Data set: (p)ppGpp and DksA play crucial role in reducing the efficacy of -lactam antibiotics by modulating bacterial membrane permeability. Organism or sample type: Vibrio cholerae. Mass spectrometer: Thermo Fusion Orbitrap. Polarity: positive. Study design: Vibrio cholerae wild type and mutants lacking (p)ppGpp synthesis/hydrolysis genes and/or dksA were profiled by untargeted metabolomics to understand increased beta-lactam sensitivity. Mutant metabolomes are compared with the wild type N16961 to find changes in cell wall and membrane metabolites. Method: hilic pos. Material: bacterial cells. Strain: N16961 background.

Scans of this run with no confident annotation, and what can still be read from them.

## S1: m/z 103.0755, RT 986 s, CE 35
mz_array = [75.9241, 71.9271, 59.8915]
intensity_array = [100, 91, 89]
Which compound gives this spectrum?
Ion formula C5H11O2+; adduct and structure open. May be an in-source fragment. Much of the strong signal is not assigned to this ion.

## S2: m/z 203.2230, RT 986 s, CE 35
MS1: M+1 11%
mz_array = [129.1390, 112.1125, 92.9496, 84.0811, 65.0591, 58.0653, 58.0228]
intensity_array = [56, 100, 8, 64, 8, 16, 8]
ion = ["C7H17N2+", "", "", "C5H10N+", "", "C3H8N+", ""]
Identity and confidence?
Spermine, NCCCNCCCCNCCCN; C10H26N4, [M+H]+. No standard was run.
Candidates for C10H26N4 [M+H]+, with the chance of each: Spermine, NCCCNCCCCNCCCN 0.91; not listed 0.09

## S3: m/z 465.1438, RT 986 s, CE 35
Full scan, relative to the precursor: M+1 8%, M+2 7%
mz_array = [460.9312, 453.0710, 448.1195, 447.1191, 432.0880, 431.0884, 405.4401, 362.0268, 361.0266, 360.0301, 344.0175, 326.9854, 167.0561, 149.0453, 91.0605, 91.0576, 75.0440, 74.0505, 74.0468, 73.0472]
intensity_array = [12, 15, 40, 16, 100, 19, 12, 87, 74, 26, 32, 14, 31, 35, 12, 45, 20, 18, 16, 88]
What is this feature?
Likely metal adduct ion.

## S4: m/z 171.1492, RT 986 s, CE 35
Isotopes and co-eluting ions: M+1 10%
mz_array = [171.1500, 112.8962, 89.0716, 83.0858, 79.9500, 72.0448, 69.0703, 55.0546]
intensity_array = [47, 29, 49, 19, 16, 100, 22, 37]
ion = ["C9H19N2O+ (precursor)", "", "C3H9N2O+", "C6H11+", "", "C3H6NO+", "C5H9+", "C4H7+"]
What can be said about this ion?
Tentatively 3-Cyclohexyl-1,1-dimethylurea, CN(C)C(=O)NC1CCCCC1 (C9H18N2O, [M+H]+).
Candidates for C9H18N2O [M+H]+, with the chance of each: 3-Cyclohexyl-1,1-dimethylurea, CN(C)C(=O)NC1CCCCC1 0.59; N,N,4,4,6-pentamethyl-5,6-dihydro-1,3-oxazin-2-amine, CC1CC(C)(C)N=C(N(C)C)O1 0.05; not listed 0.36

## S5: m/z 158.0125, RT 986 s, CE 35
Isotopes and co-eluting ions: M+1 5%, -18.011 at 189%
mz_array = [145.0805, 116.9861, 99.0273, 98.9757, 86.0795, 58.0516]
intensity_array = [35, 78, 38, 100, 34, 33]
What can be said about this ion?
Probably not a sample metabolite as such: calcium adduct ion, CaC4H8NO3+. This scan alone may not settle the call.

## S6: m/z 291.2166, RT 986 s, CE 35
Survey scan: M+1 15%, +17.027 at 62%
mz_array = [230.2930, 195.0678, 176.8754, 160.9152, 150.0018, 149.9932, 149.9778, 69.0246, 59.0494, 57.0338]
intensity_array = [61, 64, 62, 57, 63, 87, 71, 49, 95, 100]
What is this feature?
Ion formula probably C15H31O5+. Much of the strong signal is not assigned to this ion.

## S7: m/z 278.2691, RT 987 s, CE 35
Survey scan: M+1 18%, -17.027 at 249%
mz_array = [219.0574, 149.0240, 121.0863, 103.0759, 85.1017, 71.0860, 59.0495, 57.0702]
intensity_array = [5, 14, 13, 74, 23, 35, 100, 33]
ion = ["", "", "C5H13O3+", "C5H11O2+", "C6H13+", "C5H11+", "C3H7O+", "C4H9+"]
What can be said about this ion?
Tentatively 1-[2-(2-methoxyethoxy)ethoxy]decane, CCCCCCCCCCOCCOCCOC or a related isomer (C15H32O3, [M+NH4]+). Likely class: Organooxygen compounds.
Candidates for C15H32O3 [M+NH4]+, with the chance of each: 1-[2-(2-methoxyethoxy)ethoxy]decane, CCCCCCCCCCOCCOCCOC 0.52; 2-(1-decoxypropan-2-yloxy)ethanol, CCCCCCCCCCOCC(C)OCCO 0.04; not listed 0.44

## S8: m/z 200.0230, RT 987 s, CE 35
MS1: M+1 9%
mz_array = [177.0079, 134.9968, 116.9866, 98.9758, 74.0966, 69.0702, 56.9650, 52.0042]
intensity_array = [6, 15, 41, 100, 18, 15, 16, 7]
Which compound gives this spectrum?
Likely inorganic or metal-containing ion.

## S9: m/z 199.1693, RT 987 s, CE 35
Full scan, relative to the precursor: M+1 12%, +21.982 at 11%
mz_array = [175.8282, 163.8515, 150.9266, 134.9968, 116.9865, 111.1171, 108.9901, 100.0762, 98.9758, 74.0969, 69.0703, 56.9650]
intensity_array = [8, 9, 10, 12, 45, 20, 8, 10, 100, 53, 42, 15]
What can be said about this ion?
Ion formula probably C12H23O2+. Much of the strong signal is not assigned to this ion.

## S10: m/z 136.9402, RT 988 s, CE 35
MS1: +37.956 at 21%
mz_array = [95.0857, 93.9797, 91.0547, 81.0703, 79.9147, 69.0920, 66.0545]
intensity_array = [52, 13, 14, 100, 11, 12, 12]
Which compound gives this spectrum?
No annotation.

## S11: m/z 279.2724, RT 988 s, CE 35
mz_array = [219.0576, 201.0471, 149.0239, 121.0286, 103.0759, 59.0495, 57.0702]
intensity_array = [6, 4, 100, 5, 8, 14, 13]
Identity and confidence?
Ion formula C15H36NO3+; adduct and structure open. What was isolated is the M+1 isotope of that ion. The spectrum may be mixed.

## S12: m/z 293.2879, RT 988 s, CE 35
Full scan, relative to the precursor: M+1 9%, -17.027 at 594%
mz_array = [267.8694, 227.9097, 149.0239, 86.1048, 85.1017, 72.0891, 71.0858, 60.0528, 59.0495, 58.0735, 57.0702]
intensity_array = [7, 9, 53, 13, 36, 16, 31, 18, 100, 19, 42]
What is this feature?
C16H38NO3+; most likely C16H34O3 as [M+NH4]+. No structure assigned. What was isolated is the M+1 isotope of that ion.

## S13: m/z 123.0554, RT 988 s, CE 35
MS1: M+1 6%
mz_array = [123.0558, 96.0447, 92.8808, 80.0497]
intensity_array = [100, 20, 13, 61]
ion = ["C6H7N2O+ (precursor)", "C5H6NO+", "", "C5H6N+"]
Best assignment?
Tentatively Nicotinamide, NC(=O)c1cccnc1 (C6H6N2O, [M+H]+).
Candidates for C6H6N2O [M+H]+, with the chance of each: Nicotinamide, NC(=O)c1cccnc1 0.51; Isonicotinamide, NC(=O)c1ccncc1 0.19; not listed 0.30

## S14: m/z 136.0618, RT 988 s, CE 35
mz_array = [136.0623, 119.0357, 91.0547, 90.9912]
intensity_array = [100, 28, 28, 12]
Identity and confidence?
Ion formula C5H6N5+; adduct and structure open. The spectrum may be mixed.

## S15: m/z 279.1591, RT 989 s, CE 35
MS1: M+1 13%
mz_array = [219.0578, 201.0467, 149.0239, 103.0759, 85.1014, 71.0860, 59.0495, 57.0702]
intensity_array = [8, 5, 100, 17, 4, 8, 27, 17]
ion = ["", "", "C8H5O3+", "C5H11O2+", "C6H13+", "C5H11+", "C3H7O+", "C4H9+"]
Annotation?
Tentatively Octyl hydrogen phthalate, CCCCCCCCOC(=O)c1ccccc1C(=O)O or a related isomer (C16H22O4, [M+H]+). Likely class: Benzene and substituted derivatives.
Candidates for C16H22O4 [M+H]+, with the chance of each: Dibutyl phthalate, CCCCOC(=O)c1ccccc1C(=O)OCCCC 0.30; MEHP, CCCCC(CC)COC(=O)c1ccccc1C(=O)O 0.13; Diisobutyl phthalate, CC(C)COC(=O)c1ccccc1C(=O)OCC(C)C 0.07; Octyl hydrogen phthalate, CCCCCCCCOC(=O)c1ccccc1C(=O)O 0.04; not listed 0.46

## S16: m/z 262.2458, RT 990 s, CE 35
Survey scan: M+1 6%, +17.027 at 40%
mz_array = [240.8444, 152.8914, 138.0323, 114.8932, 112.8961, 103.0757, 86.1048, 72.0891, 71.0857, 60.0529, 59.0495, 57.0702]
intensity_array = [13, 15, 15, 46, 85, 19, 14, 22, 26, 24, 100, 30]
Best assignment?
Ion formula C15H33O3+; adduct and structure open. What was isolated is the M+1 isotope of that ion.
